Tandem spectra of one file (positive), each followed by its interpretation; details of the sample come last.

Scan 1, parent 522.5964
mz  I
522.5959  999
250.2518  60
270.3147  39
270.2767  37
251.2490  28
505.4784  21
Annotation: The ion is C36H76N+. tR 12.4 min.

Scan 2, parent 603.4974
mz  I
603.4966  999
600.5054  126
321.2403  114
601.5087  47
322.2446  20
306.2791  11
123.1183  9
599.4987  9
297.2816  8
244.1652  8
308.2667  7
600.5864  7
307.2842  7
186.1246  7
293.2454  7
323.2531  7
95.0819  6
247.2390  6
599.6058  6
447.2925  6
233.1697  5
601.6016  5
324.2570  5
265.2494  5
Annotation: Ion formula probably C36H68NaO5+. This scan alone may not settle the call. tR 12.6 min.

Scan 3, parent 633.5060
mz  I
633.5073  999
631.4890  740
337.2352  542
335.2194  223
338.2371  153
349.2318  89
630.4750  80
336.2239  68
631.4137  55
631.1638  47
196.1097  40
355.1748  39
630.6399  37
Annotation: Ion formula probably C37H70NaO6+. This scan alone may not settle the call. tR 12.6 min.

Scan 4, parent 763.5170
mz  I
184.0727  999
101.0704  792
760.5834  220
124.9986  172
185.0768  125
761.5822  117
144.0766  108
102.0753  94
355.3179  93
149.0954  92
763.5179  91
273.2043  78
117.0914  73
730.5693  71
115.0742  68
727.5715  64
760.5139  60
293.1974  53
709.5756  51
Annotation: Fragments with one fitting formula: 117.0914 C6H13O2+, 101.0704 C4H9N2O+. tR 12.4 min.

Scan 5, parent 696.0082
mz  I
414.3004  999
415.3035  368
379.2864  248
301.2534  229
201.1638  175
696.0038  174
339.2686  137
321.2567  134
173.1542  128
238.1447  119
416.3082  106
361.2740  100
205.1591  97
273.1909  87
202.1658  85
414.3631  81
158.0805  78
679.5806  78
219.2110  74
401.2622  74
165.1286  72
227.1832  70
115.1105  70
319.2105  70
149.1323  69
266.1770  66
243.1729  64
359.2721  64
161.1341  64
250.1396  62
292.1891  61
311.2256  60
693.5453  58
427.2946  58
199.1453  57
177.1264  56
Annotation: Fragments with one fitting formula: 173.1542 C10H21O2+, 149.1323 C11H17+. tR 12.4 min.

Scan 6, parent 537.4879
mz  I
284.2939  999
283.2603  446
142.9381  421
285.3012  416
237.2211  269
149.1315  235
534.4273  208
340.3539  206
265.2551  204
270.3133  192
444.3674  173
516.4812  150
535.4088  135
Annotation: Ion formula probably C34H65O4+. tR 12.3 min.

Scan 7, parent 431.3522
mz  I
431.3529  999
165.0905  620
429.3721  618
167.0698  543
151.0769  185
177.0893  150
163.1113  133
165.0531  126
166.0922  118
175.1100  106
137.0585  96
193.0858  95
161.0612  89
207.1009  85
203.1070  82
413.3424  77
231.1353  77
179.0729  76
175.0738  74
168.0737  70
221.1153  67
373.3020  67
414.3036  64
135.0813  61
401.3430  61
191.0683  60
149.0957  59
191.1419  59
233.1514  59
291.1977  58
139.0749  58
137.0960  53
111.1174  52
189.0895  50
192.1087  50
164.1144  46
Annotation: The ion is C28H47O3+. This scan alone may not settle the call. tR 12.4 min.

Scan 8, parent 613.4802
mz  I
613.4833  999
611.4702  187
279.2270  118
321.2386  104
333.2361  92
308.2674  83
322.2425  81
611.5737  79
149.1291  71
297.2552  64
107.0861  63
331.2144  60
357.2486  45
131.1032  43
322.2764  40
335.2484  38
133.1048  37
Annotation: Ion formula probably C39H65O5+. This scan alone may not settle the call. tR 12.6 min.

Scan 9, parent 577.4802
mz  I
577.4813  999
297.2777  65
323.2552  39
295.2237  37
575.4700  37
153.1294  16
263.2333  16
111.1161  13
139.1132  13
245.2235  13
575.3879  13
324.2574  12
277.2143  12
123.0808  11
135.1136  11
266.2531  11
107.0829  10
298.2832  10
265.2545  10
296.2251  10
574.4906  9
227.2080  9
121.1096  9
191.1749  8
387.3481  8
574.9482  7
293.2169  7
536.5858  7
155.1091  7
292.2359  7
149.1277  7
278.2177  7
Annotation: Ion formula probably C34H66NaO5+. This scan alone may not settle the call. Estimated probability 0.72. tR 12.3 min.
Peak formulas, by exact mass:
  577.4813 = C34H66NaO5+ (precursor)
  387.3481 = C23H47O4+
  323.2552 = C18H36NaO3+
  297.2777 = C19H37O2+
  295.2237 = C16H32NaO3+
  263.2333 = C16H32NaO+
  123.0808 = C8H11O+
  111.1161 = C8H15+

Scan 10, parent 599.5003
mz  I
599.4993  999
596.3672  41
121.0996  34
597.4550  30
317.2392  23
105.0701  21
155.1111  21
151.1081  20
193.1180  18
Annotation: Ion formula probably C39H67O4+. This scan alone may not settle the call. tR 12.4 min.

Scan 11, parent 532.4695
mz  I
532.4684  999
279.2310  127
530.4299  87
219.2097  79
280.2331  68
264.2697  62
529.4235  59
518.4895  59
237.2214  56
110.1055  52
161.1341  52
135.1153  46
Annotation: Probably Cer 32:1;O2, C32H63NO3, as [M+Na]+. tR 12.7 min.

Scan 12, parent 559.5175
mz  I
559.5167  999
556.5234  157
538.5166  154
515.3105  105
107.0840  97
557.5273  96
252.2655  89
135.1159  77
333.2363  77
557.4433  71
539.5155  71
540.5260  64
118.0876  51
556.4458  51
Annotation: Likely inorganic or metal-containing ion. This scan alone may not settle the call. Estimated probability 0.78. tR 12.8 min.

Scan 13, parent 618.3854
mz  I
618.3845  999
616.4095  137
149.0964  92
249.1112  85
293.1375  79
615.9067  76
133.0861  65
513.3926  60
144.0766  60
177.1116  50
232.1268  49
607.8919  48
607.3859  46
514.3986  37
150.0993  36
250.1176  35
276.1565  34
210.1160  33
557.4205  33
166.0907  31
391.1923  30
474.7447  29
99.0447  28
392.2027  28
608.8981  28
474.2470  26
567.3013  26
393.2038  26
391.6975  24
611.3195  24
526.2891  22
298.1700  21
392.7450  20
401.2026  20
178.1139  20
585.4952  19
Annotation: Fragments with one fitting formula: 149.0964 C10H13O+, 133.0861 C6H13O3+, 99.0447 C5H7O2+. tR 12.3 min.

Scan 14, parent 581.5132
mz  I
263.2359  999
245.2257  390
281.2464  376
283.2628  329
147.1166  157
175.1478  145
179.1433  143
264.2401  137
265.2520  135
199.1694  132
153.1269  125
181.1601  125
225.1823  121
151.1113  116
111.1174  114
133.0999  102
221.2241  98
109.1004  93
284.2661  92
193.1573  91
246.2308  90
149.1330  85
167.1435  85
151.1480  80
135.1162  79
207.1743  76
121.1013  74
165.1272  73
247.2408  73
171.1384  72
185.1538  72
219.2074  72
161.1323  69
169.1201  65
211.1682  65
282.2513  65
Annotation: Tentatively 12-[(Z,12R)-12-hydroxyoctadec-9-enoyl]oxyoctadecanoic acid, CCCCCCC(O)CC=CCCCCCCCC(=O)OC(CCCCCC)CCCCCCCCCCC(=O)O or a related isomer (C36H68O5, [M+H]+). Class: Fatty Acyls. Estimated probability 0.51. tR 12.5 min.
Peak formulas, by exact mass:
  283.2628 = C18H35O2+
  281.2464 = C18H33O2+
  265.2520 = C18H33O+
  263.2359 = C18H31O+
  247.2408 = C18H31+
  245.2257 = C18H29+
  211.1682 = C13H23O2+
  207.1743 = C14H23O+
  199.1694 = C12H23O2+
  193.1573 = C13H21O+
  185.1538 = C11H21O2+
  179.1433 = C12H19O+
  175.1478 = C13H19+
  171.1384 = C10H19O2+
  167.1435 = C11H19O+
  165.1272 = C11H17O+
  161.1323 = C12H17+
  153.1269 = C10H17O+
  151.1480 = C11H19+
  151.1113 = C10H15O+
  149.1330 = C11H17+
  147.1166 = C11H15+
  135.1162 = C10H15+
  133.0999 = C10H13+
  121.1013 = C9H13+
  111.1174 = C8H15+
  109.1004 = C8H13+
Chance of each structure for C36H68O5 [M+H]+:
  0.24 12-[(Z,12R)-12-hydroxyoctadec-9-enoyl]oxyoctadecanoic acid, CCCCCCC(O)CC=CCCCCCCCC(=O)OC(CCCCCC)CCCCCCCCCCC(=O)O
  0.76 none of these

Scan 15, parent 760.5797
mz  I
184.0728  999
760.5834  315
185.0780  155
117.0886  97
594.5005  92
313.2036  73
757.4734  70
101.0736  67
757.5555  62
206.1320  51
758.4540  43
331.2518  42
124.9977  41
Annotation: Likely formula C42H82NO8P ([M+H]+, ion C42H83NO8P+). Class: Glycerophospholipids. Estimated probability 0.92. tR 12.5 min.
Peak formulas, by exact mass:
  760.5834 = C42H83NO8P+ (precursor)
  594.5005 = C36H69NO3P+
  184.0728 = C5H15NO4P+

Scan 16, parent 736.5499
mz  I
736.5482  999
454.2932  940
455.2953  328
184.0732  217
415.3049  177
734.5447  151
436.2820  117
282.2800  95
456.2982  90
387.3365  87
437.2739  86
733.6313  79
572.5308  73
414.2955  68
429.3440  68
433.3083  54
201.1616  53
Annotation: Likely formula C44H75NO6 ([M+Na]+, ion C44H75NNaO6+). Class: Steroids and steroid derivatives. Estimated probability 0.88. tR 12.4 min.
Peak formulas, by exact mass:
  736.5482 = C44H75NNaO6+ (precursor)
  436.2820 = C26H39NNaO3+
  433.3083 = C28H42NaO2+
  414.2955 = C24H41NNaO3+
  282.2800 = C18H36NO+
  184.0732 = C10H11NNaO+
Chance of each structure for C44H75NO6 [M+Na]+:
  0.08 CCCCCCCCC=CCCCCCCCC(=O)OC1CCC2(C)C(CCC3C2CC(O)C2(C)C(C(C)CCC(=O)NCC(=O)O)CCC32)C1 (in silico)
  0.05 CCCCCCCCC=CCCCCCCCC(=O)OC1CC2C(CCC3CC(O)CCC32C)C2CCC(C(C)CCC(=O)NCC(=O)O)C12C (in silico)
  0.03 CCCCCCCCC=CCCCCCCCC(=O)OC1CC2CC(O)CCC2(C)C2CCC3(C)C(C(C)CCC(=O)NCC(=O)O)CCC3C12 (in silico)
  0.84 none of these

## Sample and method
Sample origin: Homo sapiens
Mass spectrometer: maXis
Study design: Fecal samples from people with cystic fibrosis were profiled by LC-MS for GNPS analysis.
This injection: material: feces; clinical group: cystic fibrosis
Project: CF Fecal study
Keywords: cystic fibrosis, fecal
Accession: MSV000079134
